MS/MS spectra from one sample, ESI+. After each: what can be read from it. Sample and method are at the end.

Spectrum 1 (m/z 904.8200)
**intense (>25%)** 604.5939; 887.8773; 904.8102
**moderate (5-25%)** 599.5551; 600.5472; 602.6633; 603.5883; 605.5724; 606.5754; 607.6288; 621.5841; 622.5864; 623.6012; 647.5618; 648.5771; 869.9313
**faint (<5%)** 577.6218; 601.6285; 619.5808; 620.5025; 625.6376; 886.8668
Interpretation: Best ion formula, uncertain: C57H108NO6+. The selected precursor is its M+2 isotope peak. Elutes at 4213 s.

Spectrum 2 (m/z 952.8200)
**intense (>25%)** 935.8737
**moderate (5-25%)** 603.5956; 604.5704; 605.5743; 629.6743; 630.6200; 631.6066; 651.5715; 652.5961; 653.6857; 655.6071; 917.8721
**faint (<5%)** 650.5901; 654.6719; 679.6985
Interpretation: Best ion formula, uncertain: C61H108NO6+. The selected precursor is its M+2 isotope peak. Elutes at 4221 s.

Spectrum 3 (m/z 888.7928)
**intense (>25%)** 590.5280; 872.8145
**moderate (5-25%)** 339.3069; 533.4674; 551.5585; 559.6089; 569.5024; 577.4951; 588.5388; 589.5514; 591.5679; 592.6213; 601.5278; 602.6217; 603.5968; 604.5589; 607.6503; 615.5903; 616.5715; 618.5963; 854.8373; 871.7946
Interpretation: Best ion formula, uncertain: C56H104NO6+. The selected precursor is its M+2 isotope peak. Elutes at 4204 s.

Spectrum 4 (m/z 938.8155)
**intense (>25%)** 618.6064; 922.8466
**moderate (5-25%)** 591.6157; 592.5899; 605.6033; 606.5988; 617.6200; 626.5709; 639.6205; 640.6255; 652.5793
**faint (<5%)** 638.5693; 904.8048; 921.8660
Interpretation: Best ion formula, uncertain: C60H108NO6+. Much of the strong signal is not assigned to this ion. Elutes at 4239 s.

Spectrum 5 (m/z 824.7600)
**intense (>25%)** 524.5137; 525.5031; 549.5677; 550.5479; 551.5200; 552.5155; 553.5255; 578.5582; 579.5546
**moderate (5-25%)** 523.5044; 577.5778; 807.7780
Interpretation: Best ion formula, uncertain: C51H100NO6+. The selected precursor is its M+2 isotope peak. Elutes at 4201 s.

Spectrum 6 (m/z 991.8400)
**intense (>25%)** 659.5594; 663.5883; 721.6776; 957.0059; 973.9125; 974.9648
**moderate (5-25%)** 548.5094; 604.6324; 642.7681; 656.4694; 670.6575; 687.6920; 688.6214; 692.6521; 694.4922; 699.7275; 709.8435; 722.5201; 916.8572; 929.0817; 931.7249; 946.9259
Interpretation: Best ion formula, uncertain: C63H111N2O6+. This ion alone may not settle the call. Elutes at 4198 s.

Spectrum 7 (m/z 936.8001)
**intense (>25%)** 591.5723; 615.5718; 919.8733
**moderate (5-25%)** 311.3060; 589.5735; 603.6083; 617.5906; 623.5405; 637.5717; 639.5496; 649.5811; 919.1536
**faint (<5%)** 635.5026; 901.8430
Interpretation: C60H106NO6+; most likely C60H102O6 as [M+NH4]+. No structure assigned. Class: Glycerolipids. (p = 0.76). Elutes at 4202 s.
Annotated peaks: 649.5811 C44H75NO2+•; 635.5026 C42H67O4+; 623.5405 C42H71O3+; 615.5718 C41H75O3+; 603.6083 C41H79O2+; 591.5723 C39H75O3+

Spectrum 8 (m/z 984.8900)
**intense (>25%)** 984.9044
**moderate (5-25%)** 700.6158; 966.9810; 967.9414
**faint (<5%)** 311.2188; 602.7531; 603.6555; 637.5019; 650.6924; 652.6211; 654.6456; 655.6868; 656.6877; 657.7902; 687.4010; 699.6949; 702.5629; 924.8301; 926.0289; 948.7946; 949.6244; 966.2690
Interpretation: Best ion formula, uncertain: C63H118NO6+. This scan alone may not settle the call. Elutes at 4228 s.

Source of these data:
Sample origin: Mus musculus
Acquired on: LTQ Orbitrap Velos
Sample metadata: material: lung; method: lipidomics LC-MS/MS positive mode, LTQ Orbitrap Velos; time: 7 days
Dataset: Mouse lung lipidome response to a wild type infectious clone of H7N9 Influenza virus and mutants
